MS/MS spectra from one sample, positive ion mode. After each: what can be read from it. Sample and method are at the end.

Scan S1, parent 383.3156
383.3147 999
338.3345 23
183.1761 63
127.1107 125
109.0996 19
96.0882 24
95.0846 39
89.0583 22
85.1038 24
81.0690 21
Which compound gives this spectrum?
Fragment formulas: 127.1107 C8H15O+, 95.0846 C7H11+. Best ion formula, uncertain: C23H43O4+. RT 480 s.

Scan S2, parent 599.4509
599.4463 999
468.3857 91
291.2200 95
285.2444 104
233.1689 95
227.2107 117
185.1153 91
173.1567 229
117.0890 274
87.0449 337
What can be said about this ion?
Best ion formula, uncertain: C32H64NaO8+. This scan alone may not settle the call. RT 517 s.

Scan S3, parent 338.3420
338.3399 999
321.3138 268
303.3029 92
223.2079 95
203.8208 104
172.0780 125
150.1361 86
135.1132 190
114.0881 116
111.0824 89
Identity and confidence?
Losses from the precursor: NH3 to 321.3138, H2O + NH3 to 303.3029. Fragments: 321.3138 C22H41O+, 303.3029 C22H39+. Best ion formula, uncertain: C22H44NO+. RT 499 s.

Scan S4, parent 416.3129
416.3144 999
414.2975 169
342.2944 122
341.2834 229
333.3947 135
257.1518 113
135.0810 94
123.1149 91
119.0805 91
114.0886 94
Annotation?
Best ion formula, uncertain: C26H42NO3+. This scan alone may not settle the call. RT 505 s.

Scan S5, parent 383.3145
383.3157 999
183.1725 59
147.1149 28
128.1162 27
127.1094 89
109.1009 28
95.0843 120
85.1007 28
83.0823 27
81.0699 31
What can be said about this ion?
Main product ions: 95.0843 C7H11+, 81.0699 C6H9+. Best ion formula, uncertain: C23H43O4+. RT 481 s.

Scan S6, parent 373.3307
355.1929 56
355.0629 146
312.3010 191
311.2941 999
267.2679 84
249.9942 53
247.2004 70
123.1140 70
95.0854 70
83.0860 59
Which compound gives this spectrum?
Fragments: 311.2941 C20H39O2+, 267.2679 C18H35O+. Best ion formula, uncertain: C22H45O4+. RT 493 s.
Chance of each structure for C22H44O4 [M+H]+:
2-(2-hydroxyethoxy)ethyl octadecanoate, CCCCCCCCCCCCCCCCCC(=O)OCCOCCO 22%
2-(2-hydroxyethoxy)ethyl 16-methylheptadecanoate, CC(C)CCCCCCCCCCCCCCC(=O)OCCOCCO 5%
other 73%

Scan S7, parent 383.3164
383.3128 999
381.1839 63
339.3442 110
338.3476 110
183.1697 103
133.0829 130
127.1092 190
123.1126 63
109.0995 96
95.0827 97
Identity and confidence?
Composition C23H43O4+; not identified further. This scan alone may not settle the call. RT 479 s.

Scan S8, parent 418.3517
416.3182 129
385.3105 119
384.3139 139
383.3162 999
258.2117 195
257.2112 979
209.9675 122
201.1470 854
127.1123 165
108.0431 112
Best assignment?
Peaks explained: 383.3162 C23H43O4+, 257.2112 C15H29O3+, 201.1470 C11H21O3+, 127.1123 C8H15O+. C23H48NO5+; most likely C23H44O5 as [M+NH4]+. No structure assigned. Likely class: Glycerolipids. RT 484 s.

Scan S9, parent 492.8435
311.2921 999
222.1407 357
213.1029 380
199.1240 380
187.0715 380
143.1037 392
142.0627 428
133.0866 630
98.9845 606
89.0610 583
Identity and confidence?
Low-mass fragments fit 133.0866 C6H13O3+. Often a marker: 133.0866 (polyethylene glycol unit); isomers are possible. RT 476 s.

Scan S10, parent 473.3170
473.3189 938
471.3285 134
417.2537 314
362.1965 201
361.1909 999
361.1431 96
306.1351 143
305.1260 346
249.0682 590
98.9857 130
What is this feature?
Losses from the precursor: C4H8 to 417.2537. Main product ions: 417.2537 C25H38O3P+, 361.1909 C21H30O3P+. C29H46O3P+; most likely C29H45O3P as [M+H]+. No structure assigned. RT 502 s.

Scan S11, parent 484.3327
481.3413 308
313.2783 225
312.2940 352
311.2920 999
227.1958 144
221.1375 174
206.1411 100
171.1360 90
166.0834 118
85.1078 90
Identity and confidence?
Not annotated. RT 475 s.

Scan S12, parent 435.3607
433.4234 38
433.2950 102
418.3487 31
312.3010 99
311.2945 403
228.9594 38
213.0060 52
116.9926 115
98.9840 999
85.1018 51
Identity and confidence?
Fragment formulas: 98.9840 H4O4P+, 85.1018 C6H13+. [M+H]+ of C24H51O4P; a weak lead is didodecyl hydrogen phosphate, CCCCCCCCCCCCOP(=O)(O)OCCCCCCCCCCCC or something close to it. Likely class: Organic phosphoric acids and derivatives. RT 491 s.
Chance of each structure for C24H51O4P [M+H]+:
didodecyl hydrogen phosphate, CCCCCCCCCCCCOP(=O)(O)OCCCCCCCCCCCC 63%
Tris(2-ethylhexyl)phosphate, CCCCC(CC)COP(=O)(OCC(CC)CCCC)OCC(CC)CCCC 5%
other 32%

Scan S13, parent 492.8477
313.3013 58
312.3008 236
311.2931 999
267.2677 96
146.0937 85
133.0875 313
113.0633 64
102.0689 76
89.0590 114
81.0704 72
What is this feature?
Low-mass fragments fit 89.0590 C4H9O2+, 81.0704 C6H9+. RT 474 s.

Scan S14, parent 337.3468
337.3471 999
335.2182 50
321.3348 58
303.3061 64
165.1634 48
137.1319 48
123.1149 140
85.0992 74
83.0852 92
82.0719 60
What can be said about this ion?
Best ion formula, uncertain: C23H45O+. This scan alone may not settle the call. RT 518 s.

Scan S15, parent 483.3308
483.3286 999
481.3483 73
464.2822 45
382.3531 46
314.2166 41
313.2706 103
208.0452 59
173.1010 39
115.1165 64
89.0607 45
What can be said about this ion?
Best ion formula, uncertain: C25H48NaO7+. This ion alone may not settle the call. RT 479 s.

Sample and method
Source: Homo sapiens
Mass spectrometer: maXis
Study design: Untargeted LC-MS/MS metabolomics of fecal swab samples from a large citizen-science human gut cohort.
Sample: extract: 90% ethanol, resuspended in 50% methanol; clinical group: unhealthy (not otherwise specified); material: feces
Data set: AmericanGut3K dataset
